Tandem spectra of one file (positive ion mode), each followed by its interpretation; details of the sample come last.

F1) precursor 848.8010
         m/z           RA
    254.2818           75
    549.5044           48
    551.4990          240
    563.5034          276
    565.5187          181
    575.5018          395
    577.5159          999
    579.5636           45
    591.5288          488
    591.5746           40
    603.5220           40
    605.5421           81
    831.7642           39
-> C54H106NO5+; most likely C54H102O5 as [M+NH4]+. No structure assigned. This scan alone may not settle the call. Estimated probability 0.77. Observed at 11.0 min.
Peak formulas, by exact mass: 577.5159 C37H69O4+ | 565.5187 C36H69O4+ | 563.5034 C36H67O4+

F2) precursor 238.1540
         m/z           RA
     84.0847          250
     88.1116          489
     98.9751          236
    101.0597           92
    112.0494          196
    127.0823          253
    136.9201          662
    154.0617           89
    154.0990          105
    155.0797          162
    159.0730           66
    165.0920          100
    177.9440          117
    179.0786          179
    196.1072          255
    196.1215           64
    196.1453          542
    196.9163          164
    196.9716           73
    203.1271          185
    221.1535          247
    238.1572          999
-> Losses from the precursor: C3H6 to 196.1072. By mass alone: 112.0494 C4H6N3O+, 101.0597 C5H9O2+, 88.1116 C5H14N+. Observed at 18.0 min.

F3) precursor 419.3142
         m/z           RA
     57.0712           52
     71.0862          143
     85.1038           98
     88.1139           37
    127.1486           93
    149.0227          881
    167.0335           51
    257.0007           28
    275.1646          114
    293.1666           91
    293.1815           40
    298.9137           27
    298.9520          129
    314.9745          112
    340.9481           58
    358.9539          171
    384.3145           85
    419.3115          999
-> By mass alone: 127.1486 C9H19+, 71.0862 C5H11+. Candidate ion formulas, none certain: C26H43O4+ 0.36. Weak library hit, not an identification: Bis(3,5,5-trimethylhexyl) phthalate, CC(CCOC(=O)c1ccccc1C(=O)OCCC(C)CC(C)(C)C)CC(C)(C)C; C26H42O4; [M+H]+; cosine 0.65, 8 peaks. Observed at 14.1 min.

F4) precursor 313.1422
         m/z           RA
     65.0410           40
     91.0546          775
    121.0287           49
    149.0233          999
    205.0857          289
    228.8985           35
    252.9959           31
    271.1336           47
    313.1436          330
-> [M+H]+ of C19H20O4; probably Benzyl butyl phthalate, CCCCOC(=O)c1ccccc1C(=O)OCc1ccccc1 or a near isomer. Class: Benzene and substituted derivatives. Estimated probability 0.81. Observed at 18.4 min.
Peak formulas, by exact mass: 313.1436 C19H21O4+ precursor | 271.1336 C17H19O3+ | 205.0857 C12H13O3+ | 149.0233 C8H5O3+ | 121.0287 C7H5O2+ | 91.0546 C7H7+
Chance of each structure for C19H20O4 [M+H]+: Benzyl butyl phthalate, CCCCOC(=O)c1ccccc1C(=O)OCc1ccccc1 (0.45) | none of these (0.55)

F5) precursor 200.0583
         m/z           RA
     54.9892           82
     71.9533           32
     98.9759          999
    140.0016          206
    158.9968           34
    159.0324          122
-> Reads as calcium adduct ion (CaC7H14NO3+). Estimated probability 0.58. Observed at 18.1 min.

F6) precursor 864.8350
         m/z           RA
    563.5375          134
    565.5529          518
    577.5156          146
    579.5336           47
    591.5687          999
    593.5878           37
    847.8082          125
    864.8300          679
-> Losses from the precursor: NH3 to 847.8082. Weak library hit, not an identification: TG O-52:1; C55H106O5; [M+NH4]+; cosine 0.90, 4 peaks. Observed at 11.3 min.

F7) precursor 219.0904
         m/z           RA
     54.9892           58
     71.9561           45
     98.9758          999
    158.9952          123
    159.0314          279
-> Likely metal adduct ion. Estimated probability 0.71. Observed at 11.3 min.

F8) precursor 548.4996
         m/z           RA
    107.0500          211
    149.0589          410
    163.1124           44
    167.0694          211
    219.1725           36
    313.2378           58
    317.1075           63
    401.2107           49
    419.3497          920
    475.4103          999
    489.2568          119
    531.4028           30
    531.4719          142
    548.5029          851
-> Best ion formula, uncertain: C35H66NO3+. This scan alone may not settle the call. Estimated probability 0.81. Observed at 17.3 min.
Peak formulas, by exact mass: 548.5029 C35H66NO3+ precursor | 419.3497 C27H47O3+ | 167.0694 C9H11O3+ | 163.1124 C11H15O+ | 149.0589 C9H9O2+

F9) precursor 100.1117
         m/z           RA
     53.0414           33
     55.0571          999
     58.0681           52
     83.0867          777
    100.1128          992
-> Ion formula C6H14N+; adduct and structure open. This scan alone may not settle the call. Observed at 18.2 min.

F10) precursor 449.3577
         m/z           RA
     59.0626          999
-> Best ion formula, uncertain: C26H50NaO4+. This ion alone may not settle the call. Observed at 16.3 min.

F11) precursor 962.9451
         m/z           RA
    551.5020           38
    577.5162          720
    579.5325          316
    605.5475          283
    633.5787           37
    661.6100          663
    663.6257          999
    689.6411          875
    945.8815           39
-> Best ion formula, uncertain: C62H124NO5+. Observed at 11.6 min.

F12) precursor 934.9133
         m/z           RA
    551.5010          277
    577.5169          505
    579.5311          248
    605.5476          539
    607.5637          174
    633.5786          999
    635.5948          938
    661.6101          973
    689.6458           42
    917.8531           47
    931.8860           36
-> Best ion formula, uncertain: C60H120NO5+. Observed at 11.3 min.

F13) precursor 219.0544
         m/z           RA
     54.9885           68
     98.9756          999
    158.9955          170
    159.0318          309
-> Likely metal adduct ion. Estimated probability 0.60. Observed at 18.3 min.

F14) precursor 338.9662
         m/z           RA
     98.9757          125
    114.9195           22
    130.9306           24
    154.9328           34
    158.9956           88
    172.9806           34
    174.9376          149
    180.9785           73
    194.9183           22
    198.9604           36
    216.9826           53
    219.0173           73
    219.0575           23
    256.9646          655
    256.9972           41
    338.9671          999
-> Likely inorganic or metal-containing ion. Estimated probability 0.80. Observed at 18.5 min.

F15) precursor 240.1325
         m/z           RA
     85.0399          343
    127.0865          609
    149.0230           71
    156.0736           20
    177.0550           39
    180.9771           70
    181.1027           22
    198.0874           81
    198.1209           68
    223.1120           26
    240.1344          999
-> By mass alone: 127.0865 C6H11N2O+, 85.0399 C3H5N2O+. Observed at 18.2 min.

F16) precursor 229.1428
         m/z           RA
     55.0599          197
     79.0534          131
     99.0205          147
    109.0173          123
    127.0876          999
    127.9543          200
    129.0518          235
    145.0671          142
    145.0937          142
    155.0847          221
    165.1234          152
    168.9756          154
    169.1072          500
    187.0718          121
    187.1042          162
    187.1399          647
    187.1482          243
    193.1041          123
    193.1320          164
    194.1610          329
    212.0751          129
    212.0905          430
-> By mass alone: 79.0534 C6H7+. Observed at 18.4 min.

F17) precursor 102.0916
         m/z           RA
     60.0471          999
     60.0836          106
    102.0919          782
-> Best ion formula, uncertain: C5H12NO+. Observed at 18.4 min.

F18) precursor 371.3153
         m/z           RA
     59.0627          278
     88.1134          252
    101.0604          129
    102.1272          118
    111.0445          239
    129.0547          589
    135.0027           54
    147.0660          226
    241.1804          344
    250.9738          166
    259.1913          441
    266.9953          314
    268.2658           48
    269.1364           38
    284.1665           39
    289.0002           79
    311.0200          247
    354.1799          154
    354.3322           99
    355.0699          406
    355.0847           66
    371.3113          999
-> By mass alone: 129.0547 C6H9O3+, 111.0445 C6H7O2+, 102.1272 C6H16N+, 101.0604 C5H9O2+. Observed at 12.7 min.

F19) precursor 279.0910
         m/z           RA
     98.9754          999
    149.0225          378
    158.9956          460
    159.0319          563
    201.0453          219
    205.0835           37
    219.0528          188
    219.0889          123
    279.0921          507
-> Likely metal adduct ion. Estimated probability 0.56. Observed at 11.4 min.

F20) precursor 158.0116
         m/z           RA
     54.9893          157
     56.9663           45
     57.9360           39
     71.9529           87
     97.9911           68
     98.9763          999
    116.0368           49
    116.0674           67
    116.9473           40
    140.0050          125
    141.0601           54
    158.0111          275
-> Likely inorganic or metal-containing ion. Estimated probability 0.80. Observed at 18.1 min.

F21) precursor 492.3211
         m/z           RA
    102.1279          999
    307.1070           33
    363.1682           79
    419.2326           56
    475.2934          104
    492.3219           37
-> Losses from the precursor: NH3 to 475.2934. Candidate ion formulas, none certain: C30H42N3O3+ 0.73. If C30H42N3O3+: peaks explained: 475.2934 C30H39N2O3+, 419.2326 C26H31N2O3+, 363.1682 C22H23N2O3+, 102.1279 C6H16N+. Observed at 12.9 min.

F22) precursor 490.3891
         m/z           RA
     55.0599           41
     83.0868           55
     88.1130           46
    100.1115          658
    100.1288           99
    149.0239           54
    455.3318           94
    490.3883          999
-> By mass alone: 100.1115 C6H14N+. Candidate ion formulas, none certain: C30H52NO4+ 0.34. Observed at 11.3 min.

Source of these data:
Species: Homo sapiens
Material: plasma
Data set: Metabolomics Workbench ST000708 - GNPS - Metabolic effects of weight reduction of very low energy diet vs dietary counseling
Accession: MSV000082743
